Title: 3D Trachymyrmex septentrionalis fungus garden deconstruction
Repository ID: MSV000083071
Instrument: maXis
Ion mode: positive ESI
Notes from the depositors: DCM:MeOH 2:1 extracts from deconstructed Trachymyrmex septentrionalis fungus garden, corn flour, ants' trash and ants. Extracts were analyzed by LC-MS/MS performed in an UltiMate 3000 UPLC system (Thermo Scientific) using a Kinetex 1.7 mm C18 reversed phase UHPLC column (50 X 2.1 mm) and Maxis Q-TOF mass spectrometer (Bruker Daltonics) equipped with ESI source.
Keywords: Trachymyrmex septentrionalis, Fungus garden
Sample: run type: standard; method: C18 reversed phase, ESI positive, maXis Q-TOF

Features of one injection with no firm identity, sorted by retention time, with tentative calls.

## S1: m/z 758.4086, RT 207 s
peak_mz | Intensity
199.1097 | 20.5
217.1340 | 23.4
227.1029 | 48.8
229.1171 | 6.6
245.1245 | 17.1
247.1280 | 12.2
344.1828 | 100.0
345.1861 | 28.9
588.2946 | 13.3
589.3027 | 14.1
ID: C37H56N7O10+; most likely C37H55N7O10 as [M+H]+. No structure assigned.
Ranked candidates for C37H55N7O10 [M+H]+: CC(NC(=O)C(N)C(C)C)C(=O)N1CCCC1C(=O)NC(Cc1ccccc1)C(=O)N1CCCC1C(=O)NC(CCC(=O)O)C(=O)NC(C(=O)O)C(C)C (in silico) (0.22); something else (0.78)
Fragment ions: 199.1097: C9H15N2O3+; 217.1340: C13H17N2O+; 227.1029: C10H15N2O4+; 245.1245: C9H17N4O4+

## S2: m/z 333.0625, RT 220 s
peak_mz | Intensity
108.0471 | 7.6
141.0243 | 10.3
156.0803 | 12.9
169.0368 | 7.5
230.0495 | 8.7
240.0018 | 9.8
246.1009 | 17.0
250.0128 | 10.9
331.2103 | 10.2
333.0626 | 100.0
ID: The ion is C12H14N4NaO4S+. Likely class: Benzene and substituted derivatives. Another ion of the same compound would help confirm this.
Fragment ions: 141.0243: C4H5N4S+; 156.0803: C11H10N+; 230.0495: C9H12NO4S+; 250.0128: C7H7N4NaO3S+•; 333.0626: precursor

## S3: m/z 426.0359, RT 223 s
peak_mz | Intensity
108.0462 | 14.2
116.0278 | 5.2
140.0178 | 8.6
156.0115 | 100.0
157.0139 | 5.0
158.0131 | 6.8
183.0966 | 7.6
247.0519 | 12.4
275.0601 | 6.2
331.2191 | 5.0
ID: C15H16N5O4S3+; most likely C15H15N5O4S3 as [M+H]+. No structure assigned.
Ranked candidates for C15H15N5O4S3 [M+H]+: Cc1nnc(NS(=O)(=O)c2ccc(NS(=O)(=O)c3ccc(N)cc3)cc2)s1 (in silico) (0.23); something else (0.77)
Fragment ions: 116.0278: C3H6N3S+; 140.0178: C6H6NOS+; 156.0115: C6H6NO2S+; 247.0519: C7H11N4O4S+; 275.0601: C12H11N4O2S+

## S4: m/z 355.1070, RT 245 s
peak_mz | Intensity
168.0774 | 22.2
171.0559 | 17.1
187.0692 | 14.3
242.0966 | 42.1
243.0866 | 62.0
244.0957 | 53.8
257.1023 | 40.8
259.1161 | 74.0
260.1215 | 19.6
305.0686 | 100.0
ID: C14H19N4O5S+; most likely C14H18N4O5S as [M+H]+. No structure assigned. This scan alone may not settle the call.
Fragment ions: 168.0774: C7H10N3O2+; 242.0966: C10H16N3O2S+; 243.0866: C9H13N3O5+•; 244.0957: C12H12N4O2+•; 257.1023: C10H15N3O5+•; 259.1161: C10H17N3O5+•

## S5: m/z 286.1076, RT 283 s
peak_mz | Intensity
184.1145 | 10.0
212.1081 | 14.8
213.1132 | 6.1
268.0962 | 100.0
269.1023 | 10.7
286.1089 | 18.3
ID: [M+H]+ of C16H15NO4, probably Coumarin 343, O=C(O)c1cc2cc3c4c(c2oc1=O)CCCN4CCC3. Likely class: Coumarins and derivatives.
Ranked candidates for C16H15NO4 [M+H]+: Coumarin 343, O=C(O)c1cc2cc3c4c(c2oc1=O)CCCN4CCC3 (0.81); something else (0.19)
Fragment ions: 212.1081: C14H14NO+ (loss of C2H2O3); 268.0962: C16H14NO3+ (loss of H2O); 286.1089: precursor

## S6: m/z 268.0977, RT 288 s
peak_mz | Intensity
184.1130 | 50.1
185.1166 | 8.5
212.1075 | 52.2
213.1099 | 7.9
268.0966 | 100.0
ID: Tentative composition C16H14NO3+. Another ion of the same compound would help confirm this.
Fragment ions: 184.1130: C13H14N+ (loss of C3O3); 212.1075: C14H14NO+ (loss of C2O2); 268.0966: precursor

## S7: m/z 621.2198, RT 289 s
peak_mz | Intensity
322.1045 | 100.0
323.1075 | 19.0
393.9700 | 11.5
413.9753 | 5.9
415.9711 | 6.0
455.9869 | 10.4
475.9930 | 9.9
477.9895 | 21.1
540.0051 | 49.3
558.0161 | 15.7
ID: The ion is C34H34N2NaO8+. Another ion of the same compound would help confirm this.

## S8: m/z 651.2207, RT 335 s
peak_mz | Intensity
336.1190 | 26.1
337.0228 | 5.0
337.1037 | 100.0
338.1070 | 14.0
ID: The ion is C36H36NaO10+. This scan alone may not settle the call.
Fragment ions: 336.1190: C15H21NaO7+•

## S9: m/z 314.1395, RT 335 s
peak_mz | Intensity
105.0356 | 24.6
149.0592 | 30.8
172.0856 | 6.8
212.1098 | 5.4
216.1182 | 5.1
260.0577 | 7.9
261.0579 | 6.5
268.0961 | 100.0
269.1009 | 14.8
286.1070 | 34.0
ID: C18H20NO4+; most likely C18H19NO4 as [M+H]+. No structure assigned. This scan alone may not settle the call.
Ranked candidates for C18H19NO4 [M+H]+: Coumarin 314, CCOC(=O)c1cc2cc3c4c(c2oc1=O)CCCN4CCC3 (0.43); ethyl N-benzoyl-tyrosinate, CCOC(=O)C(Cc1ccc(O)cc1)NC(=O)c1ccccc1 (0.04); ethyl 2-benzamido-2-(2,6-dimethylpyran-4-ylidene)acetate, CCOC(=O)C(NC(=O)c1ccccc1)=C1C=C(C)OC(C)=C1 (0.03); something else (0.50)
Fragment ions: 149.0592: C9H9O2+; 268.0961: C16H14NO3+ (loss of C2H6O); 286.1070: C16H16NO4+ (loss of C2H4)

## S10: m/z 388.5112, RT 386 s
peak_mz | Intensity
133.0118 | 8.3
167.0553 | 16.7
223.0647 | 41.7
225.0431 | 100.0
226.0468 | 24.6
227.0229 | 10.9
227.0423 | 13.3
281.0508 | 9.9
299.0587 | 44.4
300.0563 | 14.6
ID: Reads as siloxane background ion.

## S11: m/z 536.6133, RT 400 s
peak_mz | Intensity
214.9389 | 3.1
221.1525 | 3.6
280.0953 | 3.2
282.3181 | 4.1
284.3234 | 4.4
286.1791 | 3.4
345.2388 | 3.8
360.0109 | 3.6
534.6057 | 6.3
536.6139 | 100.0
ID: Tentative composition C37H78N+.

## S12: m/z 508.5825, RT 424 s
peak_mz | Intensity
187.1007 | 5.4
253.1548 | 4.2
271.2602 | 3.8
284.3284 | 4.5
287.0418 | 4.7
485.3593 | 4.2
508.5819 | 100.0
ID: Tentative composition C35H74N+. This scan alone may not settle the call.

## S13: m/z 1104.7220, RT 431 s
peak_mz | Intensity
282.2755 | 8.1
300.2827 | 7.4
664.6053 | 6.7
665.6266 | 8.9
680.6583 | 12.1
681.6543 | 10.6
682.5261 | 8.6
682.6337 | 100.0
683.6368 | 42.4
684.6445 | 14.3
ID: Tentatively MIPC-D (C24), CCCCCCCCCCCCCCCCCCCCCC(O)C(O)C(=O)NC(COP(=O)(O)OC1C(O)C(O)C(O)C(O)C1OC1OC(CO)C(O)C(O)C1O)C(O)C(O)CCCCCCCCCCCCCC or a related isomer (C54H106NO19P, [M+H]+).
Ranked candidates for C54H106NO19P [M+H]+: MIPC-D (C24), CCCCCCCCCCCCCCCCCCCCCC(O)C(O)C(=O)NC(COP(=O)(O)OC1C(O)C(O)C(O)C(O)C1OC1OC(CO)C(O)C(O)C1O)C(O)C(O)CCCCCCCCCCCCCC (0.16); something else (0.84)
Fragment ions: 664.6053: C38H83NO5P+; 680.6583: C43H86NO4+; 682.5261: C39H72NO8+; 682.6337: C42H84NO5+; 684.6445: C42H87NO3P+

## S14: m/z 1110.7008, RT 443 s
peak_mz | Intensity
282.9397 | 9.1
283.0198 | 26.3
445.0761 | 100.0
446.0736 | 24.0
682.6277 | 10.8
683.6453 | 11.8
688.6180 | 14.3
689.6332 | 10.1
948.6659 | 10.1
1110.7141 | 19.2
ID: Tentative composition C54H106NNaO18P+. Likely class: Sphingolipids. This scan alone may not settle the call.
Fragment ions: 283.0198: C6H13NaO9P+; 1110.7141: precursor

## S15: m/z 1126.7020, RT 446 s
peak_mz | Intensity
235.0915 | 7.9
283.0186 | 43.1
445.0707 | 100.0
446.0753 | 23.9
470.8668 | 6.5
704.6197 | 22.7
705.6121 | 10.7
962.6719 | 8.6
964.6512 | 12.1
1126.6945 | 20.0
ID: Tentative composition C54H106NNaO19P+.
Ranked candidates for C54H106NO19P [M+Na]+: MIPC-D (C24), CCCCCCCCCCCCCCCCCCCCCC(O)C(O)C(=O)NC(COP(=O)(O)OC1C(O)C(O)C(O)C(O)C1OC1OC(CO)C(O)C(O)C1O)C(O)C(O)CCCCCCCCCCCCCC (0.11); something else (0.89)
Fragment ions: 283.0186: C6H13NaO9P+; 1126.6945: precursor

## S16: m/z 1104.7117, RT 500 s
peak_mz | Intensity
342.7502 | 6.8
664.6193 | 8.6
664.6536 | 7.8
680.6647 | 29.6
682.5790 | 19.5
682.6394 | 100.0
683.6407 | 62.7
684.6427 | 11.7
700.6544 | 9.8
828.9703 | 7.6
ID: Tentatively MIPC-D (C24), CCCCCCCCCCCCCCCCCCCCCC(O)C(O)C(=O)NC(COP(=O)(O)OC1C(O)C(O)C(O)C(O)C1OC1OC(CO)C(O)C(O)C1O)C(O)C(O)CCCCCCCCCCCCCC or a related isomer (C54H106NO19P, [M+H]+).
Ranked candidates for C54H106NO19P [M+H]+: MIPC-D (C24), CCCCCCCCCCCCCCCCCCCCCC(O)C(O)C(=O)NC(COP(=O)(O)OC1C(O)C(O)C(O)C(O)C1OC1OC(CO)C(O)C(O)C1O)C(O)C(O)CCCCCCCCCCCCCC (0.16); something else (0.84)
Fragment ions: 682.5790: C37H81NO7P+; 682.6394: C42H84NO5+

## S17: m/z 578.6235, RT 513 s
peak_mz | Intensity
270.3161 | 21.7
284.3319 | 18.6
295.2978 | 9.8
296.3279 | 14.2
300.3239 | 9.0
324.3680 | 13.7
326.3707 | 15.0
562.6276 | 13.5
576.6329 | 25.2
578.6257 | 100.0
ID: Tentative composition C39H80NO+.

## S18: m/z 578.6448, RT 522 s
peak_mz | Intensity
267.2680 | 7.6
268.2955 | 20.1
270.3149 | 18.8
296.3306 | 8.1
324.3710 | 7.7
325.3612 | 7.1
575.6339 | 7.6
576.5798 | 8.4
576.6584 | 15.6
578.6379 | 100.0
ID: No confident formula. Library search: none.

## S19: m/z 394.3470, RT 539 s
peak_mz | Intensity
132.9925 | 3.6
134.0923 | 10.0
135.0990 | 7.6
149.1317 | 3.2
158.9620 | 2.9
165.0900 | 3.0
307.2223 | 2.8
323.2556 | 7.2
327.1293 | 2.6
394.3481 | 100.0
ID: The ion is C28H44N+. This scan alone may not settle the call.

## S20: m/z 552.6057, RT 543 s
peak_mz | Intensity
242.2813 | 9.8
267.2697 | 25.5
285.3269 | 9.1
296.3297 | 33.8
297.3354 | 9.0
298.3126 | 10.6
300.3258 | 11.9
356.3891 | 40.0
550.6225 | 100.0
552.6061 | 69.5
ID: Tentative composition C37H78NO+. This scan alone may not settle the call.

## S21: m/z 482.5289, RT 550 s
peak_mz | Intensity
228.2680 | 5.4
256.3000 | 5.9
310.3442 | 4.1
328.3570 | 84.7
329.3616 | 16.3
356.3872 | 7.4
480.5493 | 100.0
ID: Tentative composition C32H68NO+.

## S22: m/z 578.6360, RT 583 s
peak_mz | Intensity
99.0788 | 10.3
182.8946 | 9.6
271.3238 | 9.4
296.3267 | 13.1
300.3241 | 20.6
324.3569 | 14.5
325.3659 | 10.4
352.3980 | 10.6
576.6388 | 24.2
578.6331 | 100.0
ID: No confident formula. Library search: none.

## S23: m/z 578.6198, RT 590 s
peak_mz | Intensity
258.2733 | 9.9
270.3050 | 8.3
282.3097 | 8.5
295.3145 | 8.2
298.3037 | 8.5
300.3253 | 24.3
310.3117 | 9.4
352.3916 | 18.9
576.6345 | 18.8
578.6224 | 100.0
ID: Tentative composition C39H80NO+. This scan alone may not settle the call.

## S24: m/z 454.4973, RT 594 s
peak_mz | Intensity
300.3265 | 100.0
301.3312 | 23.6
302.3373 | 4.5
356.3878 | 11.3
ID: Tentative composition C30H64NO+.
Fragment ions: 300.3265: C19H42NO+; 356.3878: C23H50NO+ (loss of C7H14)

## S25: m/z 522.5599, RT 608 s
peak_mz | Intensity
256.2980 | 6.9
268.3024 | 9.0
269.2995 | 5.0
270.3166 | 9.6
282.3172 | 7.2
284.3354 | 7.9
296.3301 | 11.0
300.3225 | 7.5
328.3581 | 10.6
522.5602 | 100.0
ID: Tentative composition C35H72NO+.

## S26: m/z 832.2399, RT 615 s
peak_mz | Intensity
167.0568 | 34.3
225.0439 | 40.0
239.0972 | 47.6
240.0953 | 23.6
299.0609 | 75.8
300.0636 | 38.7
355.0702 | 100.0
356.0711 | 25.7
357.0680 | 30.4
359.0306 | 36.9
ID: Reads as siloxane background ion.

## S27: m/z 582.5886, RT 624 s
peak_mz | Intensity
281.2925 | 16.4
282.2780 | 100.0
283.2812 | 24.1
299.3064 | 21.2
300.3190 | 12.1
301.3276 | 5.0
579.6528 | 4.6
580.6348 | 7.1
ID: Tentative composition C36H76N3O2+. This scan alone may not settle the call.

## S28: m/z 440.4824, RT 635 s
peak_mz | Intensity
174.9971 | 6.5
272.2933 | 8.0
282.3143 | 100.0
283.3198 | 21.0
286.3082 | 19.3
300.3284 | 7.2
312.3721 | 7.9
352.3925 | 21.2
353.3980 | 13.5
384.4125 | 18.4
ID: Tentative composition C29H62NO+. This scan alone may not settle the call.

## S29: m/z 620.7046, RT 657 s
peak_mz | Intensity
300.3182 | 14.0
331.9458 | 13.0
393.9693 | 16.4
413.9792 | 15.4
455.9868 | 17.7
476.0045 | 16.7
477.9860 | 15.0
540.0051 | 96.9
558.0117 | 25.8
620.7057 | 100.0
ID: Reads as inorganic or metal-containing ion. This scan alone may not settle the call.

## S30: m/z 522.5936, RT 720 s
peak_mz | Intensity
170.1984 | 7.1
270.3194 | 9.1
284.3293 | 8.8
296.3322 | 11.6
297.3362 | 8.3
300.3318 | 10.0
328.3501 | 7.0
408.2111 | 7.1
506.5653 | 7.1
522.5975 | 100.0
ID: Tentative composition C36H76N+. This scan alone may not settle the call.

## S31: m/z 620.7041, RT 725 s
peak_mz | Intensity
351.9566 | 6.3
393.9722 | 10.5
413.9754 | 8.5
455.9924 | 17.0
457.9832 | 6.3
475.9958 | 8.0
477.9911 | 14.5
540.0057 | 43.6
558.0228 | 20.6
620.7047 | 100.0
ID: Reads as inorganic or metal-containing ion.

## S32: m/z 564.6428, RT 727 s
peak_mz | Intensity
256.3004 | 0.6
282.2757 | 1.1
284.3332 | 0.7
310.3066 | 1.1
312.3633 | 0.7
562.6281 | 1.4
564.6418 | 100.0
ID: Tentative composition C39H82N+.

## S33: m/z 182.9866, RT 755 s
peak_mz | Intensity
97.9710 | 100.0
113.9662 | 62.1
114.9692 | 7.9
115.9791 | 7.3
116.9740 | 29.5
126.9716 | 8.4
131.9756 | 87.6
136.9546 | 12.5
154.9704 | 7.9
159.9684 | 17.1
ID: Reads as inorganic or metal-containing ion.
